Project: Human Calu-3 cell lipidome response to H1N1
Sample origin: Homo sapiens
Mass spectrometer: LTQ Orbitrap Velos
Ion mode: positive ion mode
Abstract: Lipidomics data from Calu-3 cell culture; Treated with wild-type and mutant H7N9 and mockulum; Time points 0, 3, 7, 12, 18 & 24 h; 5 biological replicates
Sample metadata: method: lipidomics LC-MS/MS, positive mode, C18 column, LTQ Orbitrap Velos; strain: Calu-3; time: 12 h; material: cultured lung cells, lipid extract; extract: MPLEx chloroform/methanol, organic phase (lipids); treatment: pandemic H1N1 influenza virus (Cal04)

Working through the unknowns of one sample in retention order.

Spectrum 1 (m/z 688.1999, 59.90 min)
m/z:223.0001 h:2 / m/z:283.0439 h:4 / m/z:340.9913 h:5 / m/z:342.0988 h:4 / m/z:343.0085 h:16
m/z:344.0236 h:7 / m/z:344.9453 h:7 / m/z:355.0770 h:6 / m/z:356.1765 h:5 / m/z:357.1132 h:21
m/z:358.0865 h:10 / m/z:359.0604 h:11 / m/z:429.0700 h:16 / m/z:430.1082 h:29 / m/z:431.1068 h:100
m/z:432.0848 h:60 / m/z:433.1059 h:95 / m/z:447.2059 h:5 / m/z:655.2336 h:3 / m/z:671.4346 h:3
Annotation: Tentative formulas, best first: C29H39NO16P+, score 0.09. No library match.

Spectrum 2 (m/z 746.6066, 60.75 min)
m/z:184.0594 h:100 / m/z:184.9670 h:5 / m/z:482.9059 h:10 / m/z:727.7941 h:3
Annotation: Tentative composition C42H85NO7P+. This ion alone may not settle the call.

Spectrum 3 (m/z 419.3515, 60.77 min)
m/z:99.0151 h:4 / m/z:100.0172 h:4 / m/z:107.0492 h:100 assignment:C7H7O+ / m/z:149.0230 h:17 / m/z:220.1577 h:4
m/z:303.7241 h:4 / m/z:309.6898 h:4 / m/z:322.3459 h:53 / m/z:323.7766 h:4 / m/z:362.8105 h:4
Annotation: Tentative composition C27H47O3+. This scan alone may not settle the call.

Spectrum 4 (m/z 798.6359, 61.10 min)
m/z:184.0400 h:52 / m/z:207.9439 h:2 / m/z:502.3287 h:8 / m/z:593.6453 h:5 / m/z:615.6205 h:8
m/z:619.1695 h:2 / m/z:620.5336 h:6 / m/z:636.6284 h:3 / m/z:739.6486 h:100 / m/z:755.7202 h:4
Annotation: Tentative composition C46H89NO7P+.

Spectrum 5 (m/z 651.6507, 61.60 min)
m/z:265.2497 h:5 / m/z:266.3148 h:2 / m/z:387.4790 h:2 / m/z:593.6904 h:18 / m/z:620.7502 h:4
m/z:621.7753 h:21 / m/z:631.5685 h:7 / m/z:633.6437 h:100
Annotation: Likely inorganic or metal-containing ion.

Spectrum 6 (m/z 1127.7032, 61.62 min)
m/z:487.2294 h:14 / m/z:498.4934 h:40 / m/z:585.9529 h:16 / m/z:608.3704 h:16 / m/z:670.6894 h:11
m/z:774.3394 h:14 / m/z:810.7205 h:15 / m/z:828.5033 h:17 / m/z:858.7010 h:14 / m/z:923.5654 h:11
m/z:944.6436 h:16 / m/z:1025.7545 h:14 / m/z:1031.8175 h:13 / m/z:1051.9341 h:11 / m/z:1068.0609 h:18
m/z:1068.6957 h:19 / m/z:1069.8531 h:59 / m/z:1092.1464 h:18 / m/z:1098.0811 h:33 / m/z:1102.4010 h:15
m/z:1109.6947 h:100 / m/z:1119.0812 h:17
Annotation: Tentative composition C52H95N12O15+.

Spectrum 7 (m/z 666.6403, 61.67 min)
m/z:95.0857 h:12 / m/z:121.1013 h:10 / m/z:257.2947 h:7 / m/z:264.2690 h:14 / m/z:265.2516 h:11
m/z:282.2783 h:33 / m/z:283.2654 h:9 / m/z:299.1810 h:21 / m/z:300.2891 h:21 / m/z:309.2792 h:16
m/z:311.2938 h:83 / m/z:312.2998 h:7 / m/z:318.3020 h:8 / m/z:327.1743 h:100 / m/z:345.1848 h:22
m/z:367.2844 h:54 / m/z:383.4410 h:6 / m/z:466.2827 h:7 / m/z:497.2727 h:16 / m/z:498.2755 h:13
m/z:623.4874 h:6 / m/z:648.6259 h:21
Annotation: Tentative composition C42H84NO4+.

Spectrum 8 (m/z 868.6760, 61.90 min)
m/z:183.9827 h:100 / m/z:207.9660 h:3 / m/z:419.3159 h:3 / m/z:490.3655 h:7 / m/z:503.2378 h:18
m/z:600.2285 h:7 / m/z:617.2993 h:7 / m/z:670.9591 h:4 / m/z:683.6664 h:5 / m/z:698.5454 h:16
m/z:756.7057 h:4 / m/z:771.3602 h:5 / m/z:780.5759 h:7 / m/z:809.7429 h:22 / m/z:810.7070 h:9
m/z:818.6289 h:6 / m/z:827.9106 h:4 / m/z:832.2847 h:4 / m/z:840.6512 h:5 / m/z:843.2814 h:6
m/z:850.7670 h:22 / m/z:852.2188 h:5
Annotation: Tentative composition C50H95NO8P+. This scan alone may not settle the call.

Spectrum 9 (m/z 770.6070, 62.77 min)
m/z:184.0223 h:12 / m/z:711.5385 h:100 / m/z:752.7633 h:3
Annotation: Tentative composition C44H85NO7P+.

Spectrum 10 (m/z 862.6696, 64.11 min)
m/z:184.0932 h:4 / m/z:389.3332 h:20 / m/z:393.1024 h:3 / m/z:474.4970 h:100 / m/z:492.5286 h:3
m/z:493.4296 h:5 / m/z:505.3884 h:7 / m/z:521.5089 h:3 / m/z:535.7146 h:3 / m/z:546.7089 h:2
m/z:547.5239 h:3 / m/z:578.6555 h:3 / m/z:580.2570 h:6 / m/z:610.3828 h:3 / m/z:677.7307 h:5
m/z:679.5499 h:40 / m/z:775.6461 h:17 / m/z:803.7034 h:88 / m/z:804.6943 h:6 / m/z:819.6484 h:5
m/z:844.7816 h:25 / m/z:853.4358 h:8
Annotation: The ion is C51H93NO7P+. This scan alone may not settle the call.

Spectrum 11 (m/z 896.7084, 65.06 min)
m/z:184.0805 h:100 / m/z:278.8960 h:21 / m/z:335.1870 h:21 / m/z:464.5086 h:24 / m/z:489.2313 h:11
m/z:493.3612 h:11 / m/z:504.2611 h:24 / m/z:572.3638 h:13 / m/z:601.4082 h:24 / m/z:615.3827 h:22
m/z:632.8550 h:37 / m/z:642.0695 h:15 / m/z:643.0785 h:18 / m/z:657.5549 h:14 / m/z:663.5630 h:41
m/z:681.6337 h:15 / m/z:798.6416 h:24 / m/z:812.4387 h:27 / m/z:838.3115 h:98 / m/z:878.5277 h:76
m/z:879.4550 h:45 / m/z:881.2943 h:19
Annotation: Tentative composition C52H99NO8P+. This scan alone may not settle the call.

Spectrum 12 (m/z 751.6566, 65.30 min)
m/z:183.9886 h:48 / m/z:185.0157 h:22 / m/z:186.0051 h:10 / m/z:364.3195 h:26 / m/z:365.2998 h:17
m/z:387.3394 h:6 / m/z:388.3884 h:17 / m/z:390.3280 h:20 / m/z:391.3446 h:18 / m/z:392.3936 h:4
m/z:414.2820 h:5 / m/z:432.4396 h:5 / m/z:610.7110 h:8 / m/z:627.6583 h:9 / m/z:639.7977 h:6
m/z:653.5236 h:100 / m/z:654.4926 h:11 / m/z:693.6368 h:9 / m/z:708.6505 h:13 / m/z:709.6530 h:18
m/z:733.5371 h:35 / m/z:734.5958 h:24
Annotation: Tentative composition C45H87N2O6+. This ion alone may not settle the call.

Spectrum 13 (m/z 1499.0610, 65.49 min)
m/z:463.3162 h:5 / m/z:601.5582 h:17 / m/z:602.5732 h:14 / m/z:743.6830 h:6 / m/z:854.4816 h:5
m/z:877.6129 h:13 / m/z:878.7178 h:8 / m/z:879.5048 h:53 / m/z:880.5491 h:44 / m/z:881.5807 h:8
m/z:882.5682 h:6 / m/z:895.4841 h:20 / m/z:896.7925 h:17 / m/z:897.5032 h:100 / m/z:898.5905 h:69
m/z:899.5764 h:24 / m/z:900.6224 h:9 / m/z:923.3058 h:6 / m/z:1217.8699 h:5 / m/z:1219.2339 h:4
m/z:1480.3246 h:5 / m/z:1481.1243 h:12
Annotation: Tentative composition C83H152NO17P2+. The selected precursor is its M+2 isotope peak.

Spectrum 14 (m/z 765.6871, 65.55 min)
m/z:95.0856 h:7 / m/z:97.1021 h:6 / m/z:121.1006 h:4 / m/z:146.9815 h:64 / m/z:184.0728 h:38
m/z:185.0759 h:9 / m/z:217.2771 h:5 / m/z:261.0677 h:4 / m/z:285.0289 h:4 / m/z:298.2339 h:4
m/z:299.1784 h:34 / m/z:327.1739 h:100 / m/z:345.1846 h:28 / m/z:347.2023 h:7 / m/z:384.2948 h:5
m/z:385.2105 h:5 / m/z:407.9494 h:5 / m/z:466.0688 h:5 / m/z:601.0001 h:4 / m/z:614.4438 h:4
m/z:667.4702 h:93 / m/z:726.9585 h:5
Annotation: By mass alone: 97.1021 C7H13+, 95.0856 C7H11+. No confident formula. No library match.

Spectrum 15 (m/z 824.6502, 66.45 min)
m/z:619.6143 h:2 / m/z:641.6478 h:2 / m/z:726.6326 h:4 / m/z:765.5776 h:100 assignment:C43H83NaO7P+ loss of C3H9N / m/z:766.5649 h:5
Annotation: A weak lead: LPC 38:1, C46H92NO7P, [M+Na]+.

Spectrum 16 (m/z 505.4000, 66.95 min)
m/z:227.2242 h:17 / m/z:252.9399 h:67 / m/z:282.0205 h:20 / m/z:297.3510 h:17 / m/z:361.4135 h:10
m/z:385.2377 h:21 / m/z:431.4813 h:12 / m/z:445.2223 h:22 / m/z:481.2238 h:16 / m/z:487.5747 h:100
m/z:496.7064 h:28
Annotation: Tentative composition C30H53N2O4+. This scan alone may not settle the call.

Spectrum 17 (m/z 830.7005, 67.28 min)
m/z:184.0125 h:100 / m/z:185.0821 h:15 / m/z:186.0299 h:7 / m/z:464.3578 h:2 / m/z:483.3393 h:5
m/z:490.3918 h:2 / m/z:537.6986 h:2 / m/z:546.5217 h:5 assignment:C36H68NO2+ / m/z:565.4871 h:3 / m/z:574.8743 h:10
m/z:577.2971 h:5 / m/z:578.9999 h:6 / m/z:592.5234 h:4 / m/z:601.5760 h:3 / m/z:605.0187 h:3
m/z:647.6820 h:2 / m/z:689.8107 h:18 / m/z:716.9402 h:2 / m/z:773.5762 h:3 / m/z:783.3733 h:2
m/z:788.6508 h:3 / m/z:812.7821 h:7
Annotation: A weak lead: PC O-40:1, C48H96NO7P, [M+H]+.

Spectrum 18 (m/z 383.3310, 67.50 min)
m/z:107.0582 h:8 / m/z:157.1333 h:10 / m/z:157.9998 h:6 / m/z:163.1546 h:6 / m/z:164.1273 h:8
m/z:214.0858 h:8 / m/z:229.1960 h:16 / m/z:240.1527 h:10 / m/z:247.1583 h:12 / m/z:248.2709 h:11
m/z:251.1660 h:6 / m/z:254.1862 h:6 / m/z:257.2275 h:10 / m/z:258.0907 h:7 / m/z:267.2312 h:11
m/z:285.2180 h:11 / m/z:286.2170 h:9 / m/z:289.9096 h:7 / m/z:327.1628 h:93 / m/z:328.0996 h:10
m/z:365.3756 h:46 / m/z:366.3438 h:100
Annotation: By mass alone: 164.1273 C7H18NO3+, 163.1546 C6H19N4O+. No confident formula. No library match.

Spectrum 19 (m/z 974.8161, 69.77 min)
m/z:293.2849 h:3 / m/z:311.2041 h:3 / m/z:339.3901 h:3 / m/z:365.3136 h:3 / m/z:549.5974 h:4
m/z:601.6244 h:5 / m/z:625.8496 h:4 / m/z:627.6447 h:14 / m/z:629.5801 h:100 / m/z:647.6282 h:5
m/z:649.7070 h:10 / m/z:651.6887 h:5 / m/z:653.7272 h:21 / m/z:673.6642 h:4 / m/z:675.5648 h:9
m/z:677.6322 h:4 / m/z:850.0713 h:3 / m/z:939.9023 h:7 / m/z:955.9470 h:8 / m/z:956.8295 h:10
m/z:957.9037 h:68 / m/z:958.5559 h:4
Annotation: Tentative composition C63H108NO6+.

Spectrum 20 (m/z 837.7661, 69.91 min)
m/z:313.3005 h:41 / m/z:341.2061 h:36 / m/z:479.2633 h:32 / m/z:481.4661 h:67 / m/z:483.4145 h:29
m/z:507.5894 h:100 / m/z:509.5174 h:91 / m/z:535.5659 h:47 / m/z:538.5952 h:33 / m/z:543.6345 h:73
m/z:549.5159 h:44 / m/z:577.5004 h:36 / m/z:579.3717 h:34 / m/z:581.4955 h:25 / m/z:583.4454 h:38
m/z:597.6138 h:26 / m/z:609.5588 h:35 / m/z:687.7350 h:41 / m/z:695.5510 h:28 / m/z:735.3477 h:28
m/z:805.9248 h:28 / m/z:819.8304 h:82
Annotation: Tentative composition C51H101N2O6+. This ion alone may not settle the call.

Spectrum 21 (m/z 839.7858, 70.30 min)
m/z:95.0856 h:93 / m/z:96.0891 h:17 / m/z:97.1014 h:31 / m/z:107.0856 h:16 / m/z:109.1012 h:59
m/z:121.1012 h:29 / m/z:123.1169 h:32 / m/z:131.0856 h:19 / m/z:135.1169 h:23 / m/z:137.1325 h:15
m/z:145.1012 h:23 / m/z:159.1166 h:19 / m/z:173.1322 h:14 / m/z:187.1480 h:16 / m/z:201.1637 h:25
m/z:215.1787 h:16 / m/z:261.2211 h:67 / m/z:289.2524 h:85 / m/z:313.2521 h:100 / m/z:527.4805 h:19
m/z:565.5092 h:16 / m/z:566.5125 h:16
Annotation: By mass alone: 173.1322 C13H17+, 159.1166 C12H15+, 145.1012 C11H13+, 137.1325 C10H17+, 135.1169 C10H15+, 131.0856 C10H11+, 123.1169 C9H15+, 121.1012 C9H13+, 109.1012 C8H13+, 107.0856 C8H11+, 97.1014 C7H13+, 95.0856 C7H11+. No confident formula. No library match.

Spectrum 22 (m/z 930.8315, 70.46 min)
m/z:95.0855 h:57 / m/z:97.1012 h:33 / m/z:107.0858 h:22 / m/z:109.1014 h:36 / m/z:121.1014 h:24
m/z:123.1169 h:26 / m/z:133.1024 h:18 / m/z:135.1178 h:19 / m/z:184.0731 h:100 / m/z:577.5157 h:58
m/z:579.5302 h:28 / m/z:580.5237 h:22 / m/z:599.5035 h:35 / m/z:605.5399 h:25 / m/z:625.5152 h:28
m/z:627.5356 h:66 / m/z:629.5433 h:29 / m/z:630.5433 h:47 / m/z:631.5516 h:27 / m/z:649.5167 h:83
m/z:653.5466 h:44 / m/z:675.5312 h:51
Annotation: By mass alone: 135.1178 C10H15+, 123.1169 C9H15+, 121.1014 C9H13+, 109.1014 C8H13+, 107.0858 C8H11+, 97.1012 C7H13+, 95.0855 C7H11+. No confident formula. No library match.
